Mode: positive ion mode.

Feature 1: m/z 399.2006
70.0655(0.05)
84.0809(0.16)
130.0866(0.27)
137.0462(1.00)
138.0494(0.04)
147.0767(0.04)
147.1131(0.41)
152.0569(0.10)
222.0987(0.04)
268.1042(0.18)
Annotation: Low-mass fragments fit 147.1131 C6H15N2O2+, 137.0462 C5H5N4O+, 130.0866 C6H12NO2+, 84.0809 C5H10N+, 70.0655 C4H8N+. Often a marker: 84.0809 (lysine or pipecolate immonium); isomers are possible. No confident formula. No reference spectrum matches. Retention 25 s.

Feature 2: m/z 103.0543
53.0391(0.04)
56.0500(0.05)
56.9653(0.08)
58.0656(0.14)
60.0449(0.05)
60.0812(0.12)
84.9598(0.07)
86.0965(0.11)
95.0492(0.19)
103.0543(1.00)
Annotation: Low-mass fragments fit 53.0391 C4H5+. No confident formula. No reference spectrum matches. Retention 33 s.

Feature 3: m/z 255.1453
72.0811(0.13) C4H10N+
84.0809(0.18) C5H10N+
110.0715(0.25) C5H8N3+
118.0865(0.10) C5H12NO2+
124.0396(0.16) C6H6NO2+
126.0553(0.11) C6H8NO2+
137.0462(1.00) C5H5N4O+
138.0495(0.15)
155.0817(0.09) C7H11N2O2+
210.1129(0.08)
Annotation: Tentatively histidyl-dl-valine, CC(C)C(NC(=O)C(N)Cc1cnc[nH]1)C(=O)O or a related isomer (C11H18N4O3, [M+H]+). Likely class: Carboxylic acids and derivatives. Retention 19 s.

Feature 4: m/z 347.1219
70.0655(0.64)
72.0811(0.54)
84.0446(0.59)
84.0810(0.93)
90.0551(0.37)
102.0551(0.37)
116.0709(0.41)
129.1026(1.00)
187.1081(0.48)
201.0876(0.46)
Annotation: Low-mass fragments fit 129.1026 C6H13N2O+, 116.0709 C5H10NO2+, 102.0551 C4H8NO2+, 90.0551 C3H8NO2+, 84.0810 C5H10N+, 84.0446 C4H6NO+, 72.0811 C4H10N+, 70.0655 C4H8N+. Often a marker: 84.0810 (lysine or pipecolate immonium), 84.0446 (glutamate or glutamine fragment), 70.0655 (proline immonium); isomers are possible. Tentative formulas, best first: C10H24N2O9P+, score 0.35; C12H24KN2O7+, score 0.08. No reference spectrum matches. Retention 15 s.

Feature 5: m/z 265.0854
56.0500(0.27) C3H6N+
70.0291(0.43) C3H4NO+
88.0394(0.33) C3H6NO2+
104.0530(0.67) C4H10NS+
133.0321(0.52) C5H9O2S+ from *C(CCSC)C(=O)O
150.0586(1.00) C5H12NO2S+ from *NC(CCSC)C(=O)O
171.0767(0.82) C7H11N2O3+ (C2H6O2S lost)
219.0799(0.26) C8H15N2O3S+ (CH2O2 lost)
246.1335(0.20)
265.0856(0.22) precursor
Annotation: [M+H]+ of C9H16N2O5S, probably CSCCC(NC(=O)CC(N)C(=O)O)C(=O)O. Retention 25 s.
Candidates for C9H16N2O5S [M+H]+, with the chance of each: CSCCC(NC(=O)CC(N)C(=O)O)C(=O)O 0.77; not listed 0.23

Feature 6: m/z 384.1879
86.0966(0.18) C5H12N+
110.0715(0.53) C5H8N3+
132.1023(0.08) C6H14NO2+
136.0761(0.08) C8H10NO+
156.0769(1.00) C6H10N3O2+
182.0815(0.09) C9H12NO3+
201.1239(0.12) C9H17N2O3+
254.0885(0.07) C9H12N5O4+
269.1610(0.07) C12H21N4O3+
384.1879(0.13) precursor
Annotation: Tentatively CC(C)CC(NC(=O)C(Cc1cnc[nH]1)NC(=O)C(N)CC(=O)O)C(=O)O or a related isomer (C16H25N5O6, [M+H]+). Retention 20 s.

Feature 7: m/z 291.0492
72.0811(0.14) C4H10N+
86.0966(0.50)
118.0865(0.07)
157.1337(0.52)
158.1371(0.06)
159.0279(0.15)
174.0390(0.18) C4H6N4O4+•
175.0020(1.00)
185.1289(0.13)
291.0492(0.19) precursor
Annotation: Tentatively Deoxyinosine, O=c1[nH]cnc2c1ncn2C1CC(O)C(CO)O1 or a related isomer (C10H12N4O4, [M+K]+). This scan alone may not settle the call. Retention 24 s.
Candidates for C10H12N4O4 [M+K]+, with the chance of each: Deoxyinosine, O=c1[nH]cnc2c1ncn2C1CC(O)C(CO)O1 0.32; not listed 0.68

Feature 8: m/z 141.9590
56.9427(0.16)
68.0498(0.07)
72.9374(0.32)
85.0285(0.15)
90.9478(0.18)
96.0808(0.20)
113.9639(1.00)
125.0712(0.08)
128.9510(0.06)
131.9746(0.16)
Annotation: Likely inorganic or metal-containing ion. Retention 19 s.

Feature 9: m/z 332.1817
70.0654(0.18) C4H8N+
72.0811(0.14) C4H10N+
74.0603(0.25) C3H8NO+
84.0809(0.21) C5H10N+
86.0966(0.78) C5H12N+
116.0707(0.17) C5H10NO2+
132.1022(0.35) C6H14NO2+
147.0765(0.14) C5H11N2O3+
200.1400(0.15) C9H18N3O2+
201.1239(1.00) C9H17N2O3+
Annotation: Tentative composition C14H26N3O6+. Retention 24 s.
Candidates for C14H25N3O6 [M+H]+, with the chance of each: Ala-Glu-Ile, CCC(C)C(NC(=O)C(CCC(=O)O)NC(=O)C(C)N)C(=O)O 0.07; CCC(C)C(NC(=O)C(N)CC(=O)O)C(=O)NC(C)(C)C(=O)O (in silico) 0.04; not listed 0.89

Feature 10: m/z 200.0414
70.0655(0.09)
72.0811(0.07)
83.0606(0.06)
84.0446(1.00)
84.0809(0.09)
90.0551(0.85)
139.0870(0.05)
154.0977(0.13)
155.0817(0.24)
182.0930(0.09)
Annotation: Low-mass fragments fit 90.0551 C3H8NO2+, 84.0446 C4H6NO+. Often a marker: 84.0446 (glutamate or glutamine fragment); isomers are possible. Tentative formulas, best first: C5H14NO3S2+, score 0.46. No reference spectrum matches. Retention 15 s.

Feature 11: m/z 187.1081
70.0655(1.00) C4H8N+
71.0688(0.04)
72.0811(0.19) C4H10N+
84.0445(0.07) C4H6NO+
84.0809(0.07) C5H10N+
100.0758(0.04)
116.0708(0.33) C5H10NO2+ (C3H5NO lost)
126.0916(0.10) C7H12NO+ (CH3NO2 lost)
130.0866(0.03)
187.1081(0.22) precursor
Annotation: Tentatively Alanyl-proline, CC(N)C(=O)N1CCCC1C(=O)O or a related isomer (C8H14N2O3, [M+H]+). Likely class: Carboxylic acids and derivatives. Retention 16 s.
Candidates for C8H14N2O3 [M+H]+, with the chance of each: Alanyl-proline, CC(N)C(=O)N1CCCC1C(=O)O 0.59; not listed 0.41

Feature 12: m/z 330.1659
70.0654(1.00) C4H8N+
72.0811(0.25) C4H10N+
88.0394(0.11) C3H6NO2+
120.0810(0.29) C8H10N+
166.0865(0.31) C9H12NO2+
185.0925(0.66) C8H13N2O3+
213.0873(0.26) C9H13N2O4+
215.1392(0.51) C10H19N2O3+
295.1290(0.12) C14H19N2O5+ (H2O + NH3 lost)
330.1660(0.15) precursor
Annotation: Tentatively Asp-Pro-Val, CC(C)C(NC(=O)C1CCCN1C(=O)C(N)CC(=O)O)C(=O)O or a related isomer (C14H23N3O6, [M+H]+). Likely class: Carboxylic acids and derivatives. Retention 32 s.
Candidates for C14H23N3O6 [M+H]+, with the chance of each: Asp-Pro-Val, CC(C)C(NC(=O)C1CCCN1C(=O)C(N)CC(=O)O)C(=O)O 0.66; not listed 0.34

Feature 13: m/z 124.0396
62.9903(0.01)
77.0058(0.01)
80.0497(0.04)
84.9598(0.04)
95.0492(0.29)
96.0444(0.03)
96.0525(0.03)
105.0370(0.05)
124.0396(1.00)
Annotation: Tentative composition C6H6NO2+. Retention 19 s.

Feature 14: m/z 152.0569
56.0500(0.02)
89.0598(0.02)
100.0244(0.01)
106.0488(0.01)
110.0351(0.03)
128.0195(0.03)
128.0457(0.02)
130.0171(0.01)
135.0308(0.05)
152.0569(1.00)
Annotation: The ion is C5H6N5O+. Retention 24 s.

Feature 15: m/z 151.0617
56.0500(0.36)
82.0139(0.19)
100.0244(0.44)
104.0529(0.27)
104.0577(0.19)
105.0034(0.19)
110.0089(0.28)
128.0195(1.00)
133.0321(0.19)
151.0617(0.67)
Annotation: The ion is C5H12NO2S+. The selected precursor is its M+1 isotope peak. Retention 30 s.

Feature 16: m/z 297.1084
70.0291(0.23) C3H4NO+
85.0398(0.16) C3H5N2O+
88.0394(0.22) C3H6NO2+
101.0598(0.16) C5H9O2+
136.0761(0.77) C8H10NO+
152.0569(0.71)
165.0548(0.56) C9H9O3+
166.0726(1.00)
182.0816(0.57) C9H12NO3+
251.1027(0.41) C12H15N2O4+ (CH2O2 lost)
Annotation: The ion is C13H17N2O6+. Likely class: Carboxylic acids and derivatives. Retention 30 s.

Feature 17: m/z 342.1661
70.0654(1.00) C4H8N+
72.0811(0.05) C4H10N+
85.0285(0.06) C4H5O2+
116.0708(0.27) C5H10NO2+
189.0696(0.05)
191.0654(0.06)
199.1082(0.47) C9H15N2O3+
227.1027(0.67) C10H15N2O4+
228.1066(0.05)
342.1652(0.07) precursor
Annotation: Likely Pro-Glu-Pro, O=C(O)CCC(NC(=O)C1CCCN1)C(=O)N1CCCC1C(=O)O or a close isomer (C15H23N3O6, [M+H]+). Likely class: Polypeptides. Retention 27 s.
Candidates for C15H23N3O6 [M+H]+, with the chance of each: Pro-Glu-Pro, O=C(O)CCC(NC(=O)C1CCCN1)C(=O)N1CCCC1C(=O)O 0.72; not listed 0.28

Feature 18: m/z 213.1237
70.0655(1.00) C4H8N+
71.0688(0.04)
110.0715(1.00)
111.0748(0.05)
116.0709(0.28) C5H10NO2+ (C5H7NO lost)
138.0666(0.03)
156.0770(0.09)
167.0931(0.04)
195.0882(0.09)
213.1237(0.39) precursor
Annotation: C10H17N2O3+; most likely C10H16N2O3 as [M+H]+. No structure assigned. Likely class: Carboxylic acids and derivatives. This scan alone may not settle the call. Retention 17 s.
Candidates for C10H16N2O3 [M+H]+, with the chance of each: Pro-Pro, O=C(O)C1CCCN1C(=O)C1CCCN1 0.40; not listed 0.60

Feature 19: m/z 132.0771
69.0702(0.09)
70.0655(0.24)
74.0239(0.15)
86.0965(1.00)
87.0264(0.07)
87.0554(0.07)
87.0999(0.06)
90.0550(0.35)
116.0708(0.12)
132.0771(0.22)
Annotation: The ion is C4H10N3O2+. Some main peaks are unassigned, so the spectrum may be mixed. Retention 16 s.

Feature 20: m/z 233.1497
56.0500(0.09) C3H6N+
74.0603(1.00) C3H8NO+
86.0965(0.25) C5H12N+
101.0711(0.06) C4H9N2O+
132.1023(0.35) C6H14NO2+
143.1182(0.06) C7H15N2O+ (C3H6O3 lost)
169.1337(0.04)
187.1445(0.25) C9H19N2O2+ (CH2O2 lost)
215.1393(0.06) C10H19N2O3+ (H2O lost)
233.1497(0.17) precursor
Annotation: C10H21N2O4+; most likely C10H20N2O4 as [M+H]+. No structure assigned. Likely class: Carboxylic acids and derivatives. Retention 34 s.
Candidates for C10H20N2O4 [M+H]+, with the chance of each: Threonylleucine, CC(C)CC(NC(=O)C(N)C(C)O)C(=O)O 0.30; Thr-Ile, CCC(C)C(NC(=O)C(N)C(C)O)C(=O)O 0.10; not listed 0.60

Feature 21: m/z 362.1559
72.0811(0.37) C4H10N+
84.0445(0.32) C4H6NO+
86.0965(0.24) C5H12N+
102.0551(0.37) C4H8NO2+
118.0864(0.26) C5H12NO2+
120.0657(0.29) C4H10NO3+
181.0610(0.45) C8H9N2O3+
215.1392(0.28) C10H19N2O3+
217.0820(1.00) C8H13N2O5+
245.0769(0.58) C9H13N2O6+
Annotation: Tentatively Asp-Glu-Val, CC(C)C(NC(=O)C(CCC(=O)O)NC(=O)C(N)CC(=O)O)C(=O)O or a related isomer (C14H23N3O8, [M+H]+). Retention 29 s.
Candidates for C14H23N3O8 [M+H]+, with the chance of each: Asp-Glu-Val, CC(C)C(NC(=O)C(CCC(=O)O)NC(=O)C(N)CC(=O)O)C(=O)O 0.63; Glu-Asp-Val, CC(C)C(NC(=O)C(CC(=O)O)NC(=O)C(N)CCC(=O)O)C(=O)O 0.07; not listed 0.30

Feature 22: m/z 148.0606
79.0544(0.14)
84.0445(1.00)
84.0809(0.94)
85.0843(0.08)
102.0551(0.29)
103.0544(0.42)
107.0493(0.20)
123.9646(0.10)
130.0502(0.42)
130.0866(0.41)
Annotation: C5H9NO4, seen as [M+H]+; assigned to glutamic acid, NC(CCC(=O)O)C(=O)O. Retention 34 s.

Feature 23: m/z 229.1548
58.0656(0.02) C3H8N+
60.0812(0.03) C3H10N+
70.0655(0.08) C4H8N+
72.0810(0.01) C4H10N+
116.0708(0.01) C5H10NO2+
124.0760(0.01) C7H10NO+
142.0866(0.14) C7H12NO2+ (C4H9NO lost)
143.0899(0.01)
183.1133(0.01) C9H15N2O2+ (C2H6O lost)
229.1548(1.00) precursor
Annotation: Tentatively Tmap, CC(C(=O)N1CCCC1C(=O)[O-])[N+](C)(C)C (C11H21N2O3, [M]+). Likely class: Carboxylic acids and derivatives. Retention 23 s.
Candidates for C11H20N2O3 [M]+, with the chance of each: Tmap, CC(C(=O)N1CCCC1C(=O)[O-])[N+](C)(C)C 0.70; not listed 0.30

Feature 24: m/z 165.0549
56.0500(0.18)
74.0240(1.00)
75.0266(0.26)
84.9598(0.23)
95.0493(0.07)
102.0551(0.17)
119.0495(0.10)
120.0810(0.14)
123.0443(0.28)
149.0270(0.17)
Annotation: Losses from the precursor: C2H2O to 123.0443, CH2O2 to 119.0495. Low-mass fragments fit 123.0443 C7H7O2+, 102.0551 C4H8NO2+, 95.0493 C6H7O+, 56.0500 C3H6N+. No confident formula. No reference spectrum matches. Retention 18 s.

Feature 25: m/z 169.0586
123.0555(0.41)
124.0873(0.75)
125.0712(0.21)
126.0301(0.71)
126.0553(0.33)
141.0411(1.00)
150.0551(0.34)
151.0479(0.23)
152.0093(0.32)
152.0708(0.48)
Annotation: The ion is C5H10N2NaO3+. This scan alone may not settle the call. Retention 19 s.

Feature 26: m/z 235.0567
60.0449(0.54) C2H6NO+
74.0603(0.57) C3H8NO+
84.0446(0.57) C4H6NO+
88.0394(0.35) C3H6NO2+
102.0551(0.38) C4H8NO2+
106.0501(1.00)
120.0658(0.55)
130.0503(0.47)
148.0607(0.28)
217.0821(0.72)
Annotation: Tentative composition C6H13KN4NaO2+. Another ion of the same compound would help confirm this. Retention 15 s.

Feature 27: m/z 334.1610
86.0966(0.52) C5H12N+
87.0554(0.08) C3H7N2O+
141.1026(0.06) C7H13N2O+
173.1288(0.78) C8H17N2O2+
174.1320(0.06)
183.1133(0.07) C9H15N2O2+
187.1445(0.13) C9H19N2O2+
201.1239(1.00) C9H17N2O3+
202.1275(0.09)
229.1184(0.14) C10H17N2O4+
Annotation: C13H24N3O7+; most likely C13H23N3O7 as [M+H]+. No structure assigned. Likely class: Polypeptides. Retention 28 s.
Candidates for C13H23N3O7 [M+H]+, with the chance of each: Ser-Leu-Asp, CC(C)CC(NC(=O)C(N)CO)C(=O)NC(CC(=O)O)C(=O)O 0.11; Ser-Ile-Asp, CCC(C)C(NC(=O)C(N)CO)C(=O)NC(CC(=O)O)C(=O)O 0.03; not listed 0.86

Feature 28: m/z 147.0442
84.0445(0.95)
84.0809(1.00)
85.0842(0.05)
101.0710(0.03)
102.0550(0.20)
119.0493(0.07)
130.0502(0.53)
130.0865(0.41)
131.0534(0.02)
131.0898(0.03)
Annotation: Low-mass fragments fit 84.0809 C5H10N+, 84.0445 C4H6NO+. Often a marker: 84.0809 (lysine or pipecolate immonium), 84.0445 (glutamate or glutamine fragment); isomers are possible. No confident formula. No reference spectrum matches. Retention 21 s.

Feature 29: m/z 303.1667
72.0811(0.26) C4H10N+
110.0715(1.00) C5H8N3+
113.0711(0.08) C5H9N2O+
118.0864(0.09) C5H12NO2+
124.0396(0.07) C6H6NO2+
141.0662(0.19) C6H9N2O2+
158.0926(0.46) C6H12N3O2+
186.0877(0.25) C7H12N3O3+
223.1078(0.11) C11H15N2O3+ (CH8N2O2 lost)
269.1133(0.09)
Annotation: Tentatively Asn-Ala-Val, CC(NC(=O)C(N)CC(N)=O)C(=O)NC(C(=O)O)C(C)C or a related isomer (C12H22N4O5, [M+H]+). Retention 23 s.
Candidates for C12H22N4O5 [M+H]+, with the chance of each: Asn-Ala-Val, CC(NC(=O)C(N)CC(N)=O)C(=O)NC(C(=O)O)C(C)C 0.63; not listed 0.37

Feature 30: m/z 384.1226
107.0493(0.21) C7H7O+
114.0374(0.08) C5H8NS+
160.0428(0.54) C6H10NO2S+
183.0591(0.09) C8H11N2OS+
189.0696(1.00)
191.0818(0.10) C10H11N2O2+
229.0642(0.10) C9H13N2O3S+
277.1005(0.08) C14H17N2O2S+
323.1061(0.46) C15H19N2O4S+ (CH3NO2 lost)
324.1095(0.08)
Annotation: Tentatively amoxicilloic acid, CC1(C)SC(C(NC(=O)C(N)c2ccc(O)cc2)C(=O)O)NC1C(=O)O or a related isomer (C16H21N3O6S, [M+H]+). Retention 29 s.
Candidates for C16H21N3O6S [M+H]+, with the chance of each: amoxicilloic acid, CC1(C)SC(C(NC(=O)C(N)c2ccc(O)cc2)C(=O)O)NC1C(=O)O 0.58; not listed 0.42

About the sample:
Organism: Homo sapiens
MS platform: Q Exactive
Preparation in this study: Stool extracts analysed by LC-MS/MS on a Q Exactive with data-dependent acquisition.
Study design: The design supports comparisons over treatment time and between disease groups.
This injection: material: feces; clinical group: ulcerative colitis; time: week 4
Dataset: Untargeted Metabolomics Samples UCSD
Keywords: untargeted metabolomics, LCMS
MassIVE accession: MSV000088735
